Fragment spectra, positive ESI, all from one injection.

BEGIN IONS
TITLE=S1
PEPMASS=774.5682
184.0729 22 C5H15NO4P+
756.5519 85 C42H79NO8P+
774.5612 100 C42H81NO9P+ precursor
END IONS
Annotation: Likely the lipid PC 34:2;O (C42H80NO9P, [M+H]+). Confidence 0.75. Eluted at 4.4 min.

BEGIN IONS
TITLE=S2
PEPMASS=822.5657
184.0729 19 C5H15NO4P+
804.5551 86 C46H79NO8P+
822.5641 100 C46H81NO9P+ precursor
END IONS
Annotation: Likely the lipid PC 38:6;O (C46H80NO9P, [M+H]+). A better scan would help confirm this. Confidence 0.77. Eluted at 4.4 min.

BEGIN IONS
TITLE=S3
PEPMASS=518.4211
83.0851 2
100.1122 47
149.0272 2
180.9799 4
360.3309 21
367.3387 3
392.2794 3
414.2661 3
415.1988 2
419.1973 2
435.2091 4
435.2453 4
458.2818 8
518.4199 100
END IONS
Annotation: Small ions: 100.1122 C6H14N+, 83.0851 C6H11+. Eluted at 4.4 min.

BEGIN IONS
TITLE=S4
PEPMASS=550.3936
165.0906 100 C10H13O2+
205.1213 3
429.3714 36 C29H49O2+
550.3925 73 C32H56NO4S+ precursor
END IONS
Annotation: Tentative composition C32H56NO4S+. Class: Prenol lipids. A better scan would help confirm this. Confidence 0.85. Eluted at 4.5 min.

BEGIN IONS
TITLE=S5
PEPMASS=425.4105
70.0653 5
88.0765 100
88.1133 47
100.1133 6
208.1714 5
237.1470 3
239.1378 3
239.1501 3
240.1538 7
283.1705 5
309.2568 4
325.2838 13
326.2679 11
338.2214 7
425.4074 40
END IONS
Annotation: Small ions: 100.1133 C6H14N+, 88.0765 C4H10NO+. Eluted at 4.5 min.

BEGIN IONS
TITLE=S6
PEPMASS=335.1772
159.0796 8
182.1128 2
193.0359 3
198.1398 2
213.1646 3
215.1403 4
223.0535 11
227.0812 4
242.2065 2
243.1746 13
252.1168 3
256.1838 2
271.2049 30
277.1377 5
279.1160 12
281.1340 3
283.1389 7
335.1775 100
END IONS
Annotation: Tentative composition C19H28O3P+. May be an in-source fragment. Eluted at 4.5 min.

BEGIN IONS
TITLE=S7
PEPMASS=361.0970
83.0546 2
91.0557 3
141.0716 2
147.0201 3 C5H8O3P+
159.0795 3 C11H11O+
163.0729 3
187.0343 3
187.1090 3
198.9623 2
215.1452 8
223.0509 21
229.0065 4
240.9878 7
241.0611 5
256.9993 3
279.1148 10 C15H20O3P+
305.0337 20 C11H15O6P2+
361.0966 100 C15H23O6P2+ precursor
END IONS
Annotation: Tentative composition C15H23O6P2+. May be an in-source fragment. Confidence 0.59. Eluted at 4.5 min.

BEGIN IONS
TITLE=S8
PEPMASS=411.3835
57.0726 3
67.0566 10
81.0691 3 C6H9+
100.1133 3
101.1164 2
109.1011 66 C8H13+
127.1112 11 C8H15O+
267.2680 9 C18H35O+
298.1726 2
312.1557 2
312.3285 2
351.2562 5
393.3785 19
411.3827 100 C26H51O3+ precursor
END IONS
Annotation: Tentative composition C26H51O3+. A better scan would help confirm this. Confidence 0.78. Eluted at 4.5 min.
Ranked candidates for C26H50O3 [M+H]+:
4-(oxolan-2-yl)butan-2-yl octadecanoate, CCCCCCCCCCCCCCCCCC(=O)OC(C)CCC1CCCO1: 0.09
octyl (Z,12R)-12-hydroxyoctadec-9-enoate, CCCCCCCCOC(=O)CCCCCCCC=CCC(O)CCCCCC: 0.06
none of these: 0.85

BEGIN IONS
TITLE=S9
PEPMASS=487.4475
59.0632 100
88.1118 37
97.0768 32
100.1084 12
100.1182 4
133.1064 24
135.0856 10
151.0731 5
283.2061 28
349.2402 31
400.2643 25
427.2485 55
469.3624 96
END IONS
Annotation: Small ions: 97.0768 C5H9N2+, 88.1118 C5H14N+. Eluted at 4.6 min.

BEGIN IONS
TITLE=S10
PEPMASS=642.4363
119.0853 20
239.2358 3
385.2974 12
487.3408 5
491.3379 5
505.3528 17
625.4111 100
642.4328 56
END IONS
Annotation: Precursor loses NH3 to 625.4111. Candidate ion formulas, none certain: C38H60NO7+ (score 0.85, explains 92%). Top candidate: [M+NH4]+ of C38H56O7. Assuming C38H60NO7+: peaks explained: 625.4111 C38H57O7+, 505.3528 C30H49O6+, 491.3379 C29H47O6+, 487.3408 C30H47O5+, 119.0853 C9H11+. Eluted at 4.6 min.

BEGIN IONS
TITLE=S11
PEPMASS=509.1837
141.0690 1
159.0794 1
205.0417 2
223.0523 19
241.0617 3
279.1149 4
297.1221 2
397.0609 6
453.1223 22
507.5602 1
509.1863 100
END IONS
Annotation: Reads as metal adduct ion. Confidence 0.66. Eluted at 4.7 min.

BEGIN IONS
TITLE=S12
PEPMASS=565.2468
215.1427 3 C15H19O+
223.0518 19 C11H12O3P+
271.2054 6 C19H27O+
279.1142 12
335.1775 7
397.0602 5 C17H19O7P2+
453.1227 22 C21H27O7P2+
509.1856 77 C25H35O7P2+
565.2490 100 C29H43O7P2+ precursor
END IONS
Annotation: Tentative composition C29H43O7P2+. Confidence 0.58. Eluted at 4.7 min.

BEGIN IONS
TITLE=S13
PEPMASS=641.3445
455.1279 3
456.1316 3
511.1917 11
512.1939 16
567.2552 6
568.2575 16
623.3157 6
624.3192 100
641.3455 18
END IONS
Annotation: Precursor loses NH3 to 624.3192. Candidate ion formulas, none certain: C41H45N4O3+ (score 0.08, explains 88%). Eluted at 4.7 min.

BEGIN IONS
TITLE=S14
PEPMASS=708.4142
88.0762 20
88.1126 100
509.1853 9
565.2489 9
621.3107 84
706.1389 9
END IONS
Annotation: Small ions: 88.1126 C5H14N+, 88.0762 C4H10NO+. Eluted at 4.7 min.

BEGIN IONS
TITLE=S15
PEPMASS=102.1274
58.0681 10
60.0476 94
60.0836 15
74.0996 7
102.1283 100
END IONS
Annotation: Tentative composition C6H16N+. Eluted at 4.9 min.

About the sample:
Sample origin: Homo sapiens
Clinical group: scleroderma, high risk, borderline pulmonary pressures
Treatment: rest
Method: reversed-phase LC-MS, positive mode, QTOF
Material: plasma
Study: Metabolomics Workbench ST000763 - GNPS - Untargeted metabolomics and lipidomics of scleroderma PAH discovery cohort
